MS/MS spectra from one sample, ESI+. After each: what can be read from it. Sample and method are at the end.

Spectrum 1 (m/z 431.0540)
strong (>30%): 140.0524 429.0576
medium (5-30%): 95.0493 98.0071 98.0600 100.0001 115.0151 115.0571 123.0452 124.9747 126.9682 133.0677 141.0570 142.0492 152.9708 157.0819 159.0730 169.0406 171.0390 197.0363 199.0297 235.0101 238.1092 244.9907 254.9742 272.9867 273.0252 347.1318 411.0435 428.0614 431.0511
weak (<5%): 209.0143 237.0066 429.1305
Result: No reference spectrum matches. No confident formula. By mass alone: 171.0390 C6H7N2O4+, 142.0492 C6H8NO3+. RT 4.9 min.

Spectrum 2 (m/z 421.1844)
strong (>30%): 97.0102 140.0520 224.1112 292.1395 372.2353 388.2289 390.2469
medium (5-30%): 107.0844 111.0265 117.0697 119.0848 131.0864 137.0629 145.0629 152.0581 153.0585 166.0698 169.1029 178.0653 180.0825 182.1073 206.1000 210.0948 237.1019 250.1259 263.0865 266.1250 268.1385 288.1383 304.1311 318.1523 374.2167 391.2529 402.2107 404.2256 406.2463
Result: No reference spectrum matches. No confident formula. Mass differences fit C5H7NO3 to 292.1395. By mass alone: 131.0864 C10H11+, 119.0848 C9H11+, 117.0697 C9H9+. RT 3.1 min.

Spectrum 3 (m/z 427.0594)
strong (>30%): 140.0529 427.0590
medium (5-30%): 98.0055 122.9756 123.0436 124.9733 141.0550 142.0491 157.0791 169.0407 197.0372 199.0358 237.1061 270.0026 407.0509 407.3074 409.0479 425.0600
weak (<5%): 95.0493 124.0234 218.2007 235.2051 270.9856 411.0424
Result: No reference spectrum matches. No confident formula. Mass differences fit H2O to 409.0479, HF to 407.0509. By mass alone: 142.0491 C6H8NO3+. RT 5.0 min.

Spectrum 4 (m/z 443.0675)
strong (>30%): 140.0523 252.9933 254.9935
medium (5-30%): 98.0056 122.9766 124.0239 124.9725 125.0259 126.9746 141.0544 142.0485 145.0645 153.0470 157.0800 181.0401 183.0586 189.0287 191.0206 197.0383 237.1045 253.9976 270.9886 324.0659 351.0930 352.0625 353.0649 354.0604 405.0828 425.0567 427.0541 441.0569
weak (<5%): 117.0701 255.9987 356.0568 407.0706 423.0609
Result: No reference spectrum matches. Candidate ion formulas, none certain: C18H20ClN2O7S+ (88% of fragment height). Mass differences fit H2O to 425.0567. RT 3.7 min.

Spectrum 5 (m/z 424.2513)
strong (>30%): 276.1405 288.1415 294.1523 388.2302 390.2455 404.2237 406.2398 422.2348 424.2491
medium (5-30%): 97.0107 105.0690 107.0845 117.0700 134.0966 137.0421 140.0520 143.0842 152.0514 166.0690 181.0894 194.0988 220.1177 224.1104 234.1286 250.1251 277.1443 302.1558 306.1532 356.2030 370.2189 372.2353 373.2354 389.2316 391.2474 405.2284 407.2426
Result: Ion formula probably C23H38NO4S+. RT 3.0 min.

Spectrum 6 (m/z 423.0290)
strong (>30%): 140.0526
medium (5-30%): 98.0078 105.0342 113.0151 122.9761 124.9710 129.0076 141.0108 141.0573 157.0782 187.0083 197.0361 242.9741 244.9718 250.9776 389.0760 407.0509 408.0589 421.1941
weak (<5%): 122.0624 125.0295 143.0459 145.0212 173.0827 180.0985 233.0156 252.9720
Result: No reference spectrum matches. Candidate ion formulas, none certain: C12H17N4O7P2S+ (74% of fragment height). RT 4.5 min.

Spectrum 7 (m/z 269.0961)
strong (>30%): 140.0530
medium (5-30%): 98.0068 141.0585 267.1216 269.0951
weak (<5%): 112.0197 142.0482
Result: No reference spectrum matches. Candidate ion formulas, none certain: C12H17N2O3S+ (45% of fragment height). RT 2.9 min.

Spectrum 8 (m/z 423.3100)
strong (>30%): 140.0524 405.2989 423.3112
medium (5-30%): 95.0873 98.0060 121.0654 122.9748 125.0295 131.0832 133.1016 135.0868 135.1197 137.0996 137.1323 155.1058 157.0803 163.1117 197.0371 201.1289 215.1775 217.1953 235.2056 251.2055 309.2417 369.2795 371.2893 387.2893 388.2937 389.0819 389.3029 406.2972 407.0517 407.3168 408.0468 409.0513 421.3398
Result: Ion formula probably C25H43O5+. Some main peaks are unassigned, so the spectrum may be mixed. RT 5.0 min.

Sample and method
Organism: Cyanobacteria
MS platform: maXis
Study: Cyanobacteria Plate 32 33 34
